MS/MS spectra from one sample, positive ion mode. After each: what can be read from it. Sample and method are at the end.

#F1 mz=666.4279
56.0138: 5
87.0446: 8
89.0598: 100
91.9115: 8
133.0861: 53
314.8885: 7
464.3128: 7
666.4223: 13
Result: C29H64NO15+; most likely C29H60O15 as [M+NH4]+. No structure assigned. Likely class: Organooxygen compounds. Observed at 3.9 min.
Candidates for C29H60O15 [M+NH4]+, with the chance of each: COCCOCCOCCOCCOCCOCCOCCOCCOCCOCCOCCOCCOCCOCCO: 16% | OCCOCCOCCOCCOCCOCCOCCCOCCOCCOCCOCCOCCOCCOCCO (in silico): 6% | something else: 78%
Peak assignments: 87.0446 C4H7O2+ | 89.0598 C4H9O2+ | 666.4223 C29H64NO15+ precursor

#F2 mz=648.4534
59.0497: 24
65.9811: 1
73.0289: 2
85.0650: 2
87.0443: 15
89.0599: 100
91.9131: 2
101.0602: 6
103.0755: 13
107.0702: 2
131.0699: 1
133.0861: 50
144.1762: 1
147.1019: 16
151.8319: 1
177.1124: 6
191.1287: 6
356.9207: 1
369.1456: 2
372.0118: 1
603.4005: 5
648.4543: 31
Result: C30H66NO13+; most likely C30H62O13 as [M+NH4]+. No structure assigned. Observed at 4.6 min.
Peak assignments: 59.0497 C3H7O+ | 87.0443 C4H7O2+ | 89.0599 C4H9O2+ | 101.0602 C5H9O2+ | 103.0755 C5H11O2+ | 147.1019 C7H15O3+ | 191.1287 C9H19O4+ | 648.4543 C30H66NO13+ precursor

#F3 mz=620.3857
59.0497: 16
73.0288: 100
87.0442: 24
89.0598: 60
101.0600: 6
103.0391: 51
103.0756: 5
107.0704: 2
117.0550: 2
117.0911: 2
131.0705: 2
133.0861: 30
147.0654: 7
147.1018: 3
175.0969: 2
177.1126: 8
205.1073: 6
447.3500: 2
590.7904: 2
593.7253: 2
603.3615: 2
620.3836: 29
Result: C27H58NO14+; most likely C27H54O14 as [M+NH4]+. No structure assigned. Observed at 4.5 min.
Candidates for C27H54O14 [M+NH4]+, with the chance of each: CCOC(=O)CCOCCOCCOCCOCCOCCOCCOCCOCCOCCOCCOCCO: 33% | OCCOCCOCCOCCOCCOCCOCCOCCOCCOCCOCCOCCOCC1CO1: 16% | something else: 51%
Peak assignments: 59.0497 C3H7O+ | 73.0288 C3H5O2+ | 87.0442 C4H7O2+ | 89.0598 C4H9O2+ | 101.0600 C5H9O2+ | 103.0391 C4H7O3+ | 103.0756 C5H11O2+ | 147.0654 C6H11O4+ | 205.1073 C9H17O5+ | 620.3836 C27H58NO14+ precursor

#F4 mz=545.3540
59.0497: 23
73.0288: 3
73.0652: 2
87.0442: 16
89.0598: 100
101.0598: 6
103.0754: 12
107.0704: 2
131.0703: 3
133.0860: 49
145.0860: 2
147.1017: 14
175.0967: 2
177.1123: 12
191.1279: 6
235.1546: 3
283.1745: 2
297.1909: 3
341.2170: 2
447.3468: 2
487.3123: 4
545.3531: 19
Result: C25H53O12+; most likely C25H52O12 as [M+H]+. No structure assigned. Observed at 4.1 min.
Peak assignments: 59.0497 C3H7O+ | 87.0442 C4H7O2+ | 89.0598 C4H9O2+ | 101.0598 C5H9O2+ | 103.0754 C5H11O2+ | 147.1017 C7H15O3+ | 191.1279 C9H19O4+ | 545.3531 C25H53O12+ precursor

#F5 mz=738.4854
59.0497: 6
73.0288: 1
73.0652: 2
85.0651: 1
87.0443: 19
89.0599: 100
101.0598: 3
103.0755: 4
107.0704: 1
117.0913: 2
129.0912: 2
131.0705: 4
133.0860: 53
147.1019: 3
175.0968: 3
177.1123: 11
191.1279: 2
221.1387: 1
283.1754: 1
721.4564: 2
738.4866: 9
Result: C33H72NO16+; most likely C33H68O16 as [M+NH4]+. No structure assigned. Observed at 4.6 min.
Candidates for C33H68O16 [M+NH4]+, with the chance of each: CCCOCCOCCOCCOCCOCCOCCOCCOCCOCCOCCOCCOCCOCCOCCOCCO: 20% | something else: 80%
Peak assignments: 59.0497 C3H7O+ | 87.0443 C4H7O2+ | 89.0599 C4H9O2+ | 103.0755 C5H11O2+ | 131.0705 C6H11O3+ | 738.4866 C33H72NO16+ precursor

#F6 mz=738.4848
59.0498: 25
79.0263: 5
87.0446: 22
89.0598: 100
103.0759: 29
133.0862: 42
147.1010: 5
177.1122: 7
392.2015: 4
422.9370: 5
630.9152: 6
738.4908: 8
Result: C33H72NO16+; most likely C33H68O16 as [M+NH4]+. No structure assigned. Observed at 4.7 min.
Candidates for C33H68O16 [M+NH4]+, with the chance of each: CCCOCCOCCOCCOCCOCCOCCOCCOCCOCCOCCOCCOCCOCCOCCOCCO: 20% | something else: 80%
Peak assignments: 59.0498 C3H7O+ | 87.0446 C4H7O2+ | 89.0598 C4H9O2+ | 103.0759 C5H11O2+ | 147.1010 C7H15O3+ | 738.4908 C33H72NO16+ precursor

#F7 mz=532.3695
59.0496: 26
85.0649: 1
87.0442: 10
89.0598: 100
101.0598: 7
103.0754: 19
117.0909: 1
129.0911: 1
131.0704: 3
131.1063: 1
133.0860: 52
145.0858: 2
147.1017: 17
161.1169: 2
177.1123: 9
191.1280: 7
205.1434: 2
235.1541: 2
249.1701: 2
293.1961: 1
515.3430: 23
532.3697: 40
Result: C24H54NO11+; most likely C24H50O11 as [M+NH4]+. No structure assigned. Observed at 4.4 min.
Candidates for C24H50O11 [M+NH4]+, with the chance of each: COCCOCCOCCOCCOCCOCCOCCOCCOCCOCCOC(C)C: 17% | something else: 83%
Peak assignments: 59.0496 C3H7O+ | 87.0442 C4H7O2+ | 89.0598 C4H9O2+ | 101.0598 C5H9O2+ | 103.0754 C5H11O2+ | 147.1017 C7H15O3+ | 191.1280 C9H19O4+ | 515.3430 C24H51O11+ | 532.3697 C24H54NO11+ precursor

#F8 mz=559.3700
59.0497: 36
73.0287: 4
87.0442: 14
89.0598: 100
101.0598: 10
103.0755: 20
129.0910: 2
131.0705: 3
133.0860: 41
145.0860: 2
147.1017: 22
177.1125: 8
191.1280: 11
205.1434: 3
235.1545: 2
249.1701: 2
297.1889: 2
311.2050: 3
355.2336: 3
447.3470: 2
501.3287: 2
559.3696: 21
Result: Best ion formula, uncertain: C26H55O12+. Likely class: Organooxygen compounds. Observed at 4.4 min.
Peak assignments: 59.0497 C3H7O+ | 87.0442 C4H7O2+ | 89.0598 C4H9O2+ | 101.0598 C5H9O2+ | 103.0755 C5H11O2+ | 147.1017 C7H15O3+ | 191.1280 C9H19O4+ | 559.3696 C26H55O12+ precursor

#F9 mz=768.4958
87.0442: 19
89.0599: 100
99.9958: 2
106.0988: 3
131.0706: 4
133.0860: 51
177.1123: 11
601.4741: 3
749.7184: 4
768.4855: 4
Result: C34H74NO17+; most likely C34H70O17 as [M+NH4]+. No structure assigned. Likely class: Organooxygen compounds. Observed at 4.5 min.
Candidates for C34H70O17 [M+NH4]+, with the chance of each: CCOCCOCCOCCOCCOCCOCCOCCOCCOCCOCCOCCOCCOCCOCCOCCOCCO (in silico): 14% | something else: 86%
Peak assignments: 87.0442 C4H7O2+ | 89.0599 C4H9O2+

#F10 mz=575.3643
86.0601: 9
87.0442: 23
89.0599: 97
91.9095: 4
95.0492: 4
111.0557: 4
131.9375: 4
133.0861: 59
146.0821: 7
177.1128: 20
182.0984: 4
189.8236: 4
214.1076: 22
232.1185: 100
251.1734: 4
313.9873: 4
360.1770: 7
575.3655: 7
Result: C26H55O13+; most likely C26H54O13 as [M+H]+. No structure assigned. This scan alone may not settle the call. Observed at 4.0 min.
Peak assignments: 87.0442 C4H7O2+ | 89.0599 C4H9O2+ | 95.0492 C6H7O+ | 575.3655 C26H55O13+ precursor

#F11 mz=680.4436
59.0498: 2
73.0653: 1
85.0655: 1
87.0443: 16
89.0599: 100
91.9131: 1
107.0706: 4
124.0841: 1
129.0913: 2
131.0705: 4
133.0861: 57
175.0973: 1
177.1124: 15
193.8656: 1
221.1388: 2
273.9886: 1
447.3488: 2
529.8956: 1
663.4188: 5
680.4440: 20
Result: C30H66NO15+; most likely C30H62O15 as [M+NH4]+. No structure assigned. Observed at 4.3 min.
Candidates for C30H62O15 [M+NH4]+, with the chance of each: CCOCCOCCOCCOCCOCCOCCOCCOCCOCCOCCOCCOCCOCCOCCO: 43% | OCCOCCOCCOCCOCCOCCOCCCCOCCOCCOCCOCCOCCOCCOCCO: 17% | something else: 40%
Peak assignments: 87.0443 C4H7O2+ | 89.0599 C4H9O2+ | 131.0705 C6H11O3+ | 663.4188 C30H63O15+ | 680.4440 C30H66NO15+ precursor

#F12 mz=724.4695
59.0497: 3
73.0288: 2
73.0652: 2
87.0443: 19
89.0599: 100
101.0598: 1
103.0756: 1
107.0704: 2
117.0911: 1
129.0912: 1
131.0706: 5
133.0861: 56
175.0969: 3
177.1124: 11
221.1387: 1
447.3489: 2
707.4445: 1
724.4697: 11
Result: Best ion formula, uncertain: C32H70NO16+. Observed at 4.3 min.
Candidates for C32H66O16 [M+NH4]+, with the chance of each: OCCOCCOCCOCCOCCOCCOCCOCCCCOCCOCCOCCOCCOCCOCCOCCO (in silico): 11% | CCOCCOCCOCCOCCOCCOCCOCCOCCOCCOCCOCCOCCOCCOCCOCCO: 4% | something else: 85%
Peak assignments: 87.0443 C4H7O2+ | 89.0599 C4H9O2+ | 131.0706 C6H11O3+ | 724.4697 C32H70NO16+ precursor

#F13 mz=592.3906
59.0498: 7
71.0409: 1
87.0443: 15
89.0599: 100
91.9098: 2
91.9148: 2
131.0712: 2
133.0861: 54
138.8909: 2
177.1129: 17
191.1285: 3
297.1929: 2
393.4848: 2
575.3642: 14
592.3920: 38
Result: C26H58NO13+; most likely C26H54O13 as [M+NH4]+. No structure assigned. Likely class: Organooxygen compounds. Observed at 4.0 min.
Candidates for C26H54O13 [M+NH4]+, with the chance of each: CCOCCOCCOCCOCCOCCOCCOCCOCCOCCOCCOCCOCCO: 16% | OCCOCCOCCOCCOCCOCCCCOCCOCCOCCOCCOCCOCCO: 9% | something else: 75%
Peak assignments: 59.0498 C3H7O+ | 87.0443 C4H7O2+ | 89.0599 C4H9O2+ | 575.3642 C26H55O13+ | 592.3920 C26H58NO13+ precursor

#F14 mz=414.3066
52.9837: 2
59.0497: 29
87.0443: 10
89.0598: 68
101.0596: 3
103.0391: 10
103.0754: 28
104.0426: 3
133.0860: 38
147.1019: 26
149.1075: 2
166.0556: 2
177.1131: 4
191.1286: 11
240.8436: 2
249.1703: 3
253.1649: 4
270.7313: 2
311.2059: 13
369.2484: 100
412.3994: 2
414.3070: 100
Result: Best ion formula, uncertain: C19H44NO8+. This spectrum alone may not be enough to confirm it. Observed at 3.4 min.
Peak assignments: 59.0497 C3H7O+ | 87.0443 C4H7O2+ | 89.0598 C4H9O2+ | 103.0391 C4H7O3+ | 103.0754 C5H11O2+ | 147.1019 C7H15O3+ | 191.1286 C9H19O4+ | 253.1649 C11H25O6+ | 311.2059 C14H31O7+ | 369.2484 C17H37O8+ | 414.3070 C19H44NO8+ precursor

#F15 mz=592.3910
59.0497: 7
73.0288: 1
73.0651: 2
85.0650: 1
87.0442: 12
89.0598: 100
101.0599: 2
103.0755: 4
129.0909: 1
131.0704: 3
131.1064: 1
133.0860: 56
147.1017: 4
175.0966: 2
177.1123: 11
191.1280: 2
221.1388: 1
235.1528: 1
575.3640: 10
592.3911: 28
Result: C26H58NO13+; most likely C26H54O13 as [M+NH4]+. No structure assigned. Observed at 3.9 min.
Candidates for C26H54O13 [M+NH4]+, with the chance of each: CCOCCOCCOCCOCCOCCOCCOCCOCCOCCOCCOCCOCCO: 30% | OCCOCCOCCOCCOCCOCCCCOCCOCCOCCOCCOCCOCCO: 5% | something else: 65%
Peak assignments: 59.0497 C3H7O+ | 87.0442 C4H7O2+ | 89.0598 C4H9O2+ | 103.0755 C5H11O2+ | 147.1017 C7H15O3+ | 575.3640 C26H55O13+ | 592.3911 C26H58NO13+ precursor

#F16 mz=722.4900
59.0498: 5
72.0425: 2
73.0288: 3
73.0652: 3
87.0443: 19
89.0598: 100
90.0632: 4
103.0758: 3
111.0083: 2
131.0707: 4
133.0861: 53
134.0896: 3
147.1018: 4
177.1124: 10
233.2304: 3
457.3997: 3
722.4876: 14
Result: Fragments with one fitting formula: 89.0598 C4H9O2+, 87.0443 C4H7O2+. Often a marker: 89.0598 (polyethylene glycol unit); isomers are possible. Observed at 4.5 min.

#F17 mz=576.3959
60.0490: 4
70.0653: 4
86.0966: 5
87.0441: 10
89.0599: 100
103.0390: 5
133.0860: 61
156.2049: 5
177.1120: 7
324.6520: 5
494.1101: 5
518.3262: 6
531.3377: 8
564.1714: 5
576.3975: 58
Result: C26H58NO12+; most likely C26H54O12 as [M+NH4]+. No structure assigned. Observed at 3.8 min.
Candidates for C26H54O12 [M+NH4]+, with the chance of each: CCCCOCCOCCOCCOCCOCCOCCOCCOCCOCCOCCOCCO: 20% | CC(C)(C)OCCOCCOCCOCCOCCOCCOCCOCCOCCOCCOCCO (in silico): 4% | something else: 76%
Peak assignments: 87.0441 C4H7O2+ | 89.0599 C4H9O2+ | 103.0390 C4H7O3+ | 531.3377 C24H51O12+ | 576.3975 C26H58NO12+ precursor

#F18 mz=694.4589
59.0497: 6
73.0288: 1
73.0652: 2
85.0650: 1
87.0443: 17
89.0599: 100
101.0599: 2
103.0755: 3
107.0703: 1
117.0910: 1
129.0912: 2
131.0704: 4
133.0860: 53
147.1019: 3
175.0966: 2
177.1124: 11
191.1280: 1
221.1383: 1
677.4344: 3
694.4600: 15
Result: C31H68NO15+; most likely C31H64O15 as [M+NH4]+. No structure assigned. Observed at 4.5 min.
Peak assignments: 59.0497 C3H7O+ | 87.0443 C4H7O2+ | 89.0599 C4H9O2+ | 131.0704 C6H11O3+ | 694.4600 C31H68NO15+ precursor

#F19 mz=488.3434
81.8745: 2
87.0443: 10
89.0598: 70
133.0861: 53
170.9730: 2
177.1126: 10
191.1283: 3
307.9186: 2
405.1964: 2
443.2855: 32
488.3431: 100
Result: C22H50NO10+; most likely C22H46O10 as [M+NH4]+. No structure assigned. Observed at 3.5 min.
Peak assignments: 87.0443 C4H7O2+ | 89.0598 C4H9O2+ | 191.1283 C9H19O4+ | 443.2855 C20H43O10+ | 488.3431 C22H50NO10+ precursor

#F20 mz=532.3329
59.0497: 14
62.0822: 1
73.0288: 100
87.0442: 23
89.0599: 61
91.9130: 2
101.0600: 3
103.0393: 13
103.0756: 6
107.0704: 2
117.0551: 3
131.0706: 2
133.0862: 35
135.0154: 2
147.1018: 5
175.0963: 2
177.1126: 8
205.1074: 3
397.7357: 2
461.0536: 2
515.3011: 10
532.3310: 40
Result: Best ion formula, uncertain: C23H50NO12+. Observed at 4.2 min.
Candidates for C23H46O12 [M+NH4]+, with the chance of each: CCOC(=O)CCOCCOCCOCCOCCOCCOCCOCCOCCOCCO: 18% | OCCOCCOCCOCCOCCOCCOCCOCCOCCOCCOCC1CO1: 17% | O=CCCOCCOCCOCCOCCOCCOCCOCCOCCOCCOCCO (in silico): 4% | something else: 61%
Peak assignments: 59.0497 C3H7O+ | 73.0288 C3H5O2+ | 87.0442 C4H7O2+ | 89.0599 C4H9O2+ | 103.0393 C4H7O3+ | 103.0756 C5H11O2+ | 147.1018 C7H15O3+ | 532.3310 C23H50NO12+ precursor

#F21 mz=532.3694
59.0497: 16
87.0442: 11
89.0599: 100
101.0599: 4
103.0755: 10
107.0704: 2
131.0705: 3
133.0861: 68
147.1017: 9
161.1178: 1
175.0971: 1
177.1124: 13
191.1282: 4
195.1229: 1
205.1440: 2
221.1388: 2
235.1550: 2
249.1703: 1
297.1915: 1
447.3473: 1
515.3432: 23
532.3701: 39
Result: C24H54NO11+; most likely C24H50O11 as [M+NH4]+. No structure assigned. Observed at 4.4 min.
Candidates for C24H50O11 [M+NH4]+, with the chance of each: COCCOCCOCCOCCOCCOCCOCCOCCOCCOCCOC(C)C: 17% | something else: 83%
Peak assignments: 59.0497 C3H7O+ | 87.0442 C4H7O2+ | 89.0599 C4H9O2+ | 101.0599 C5H9O2+ | 103.0755 C5H11O2+ | 147.1017 C7H15O3+ | 191.1282 C9H19O4+ | 515.3432 C24H51O11+ | 532.3701 C24H54NO11+ precursor

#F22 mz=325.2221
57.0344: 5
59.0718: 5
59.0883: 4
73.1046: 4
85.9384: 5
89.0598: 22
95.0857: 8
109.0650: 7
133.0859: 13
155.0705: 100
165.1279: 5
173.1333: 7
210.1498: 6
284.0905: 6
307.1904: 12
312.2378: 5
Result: C15H33O7+; most likely C15H32O7 as [M+H]+. No structure assigned. This scan alone may not settle the call. Observed at 3.3 min.
Candidates for C15H32O7 [M+H]+, with the chance of each: OCCCOCCCOCCCOCCOCCOCCO (in silico): 6% | CCOCCOCCOCCOCCOCCOCCOC: 4% | COCCOCCCOCCOCCOCCOCCOC (in silico): 3% | something else: 87%
Peak assignments: 57.0344 C3H5O+ | 89.0598 C4H9O2+ | 95.0857 C7H11+ | 109.0650 C7H9O+ | 155.0705 C8H11O3+ | 165.1279 C11H17O+ | 173.1333 C13H17+

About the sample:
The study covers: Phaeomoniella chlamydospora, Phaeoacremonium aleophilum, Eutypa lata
MS platform: Q Exactive
Material: fungal culture extract
Study: Fungal Siderophores
Tags: Wine, Fungus, Siderophore
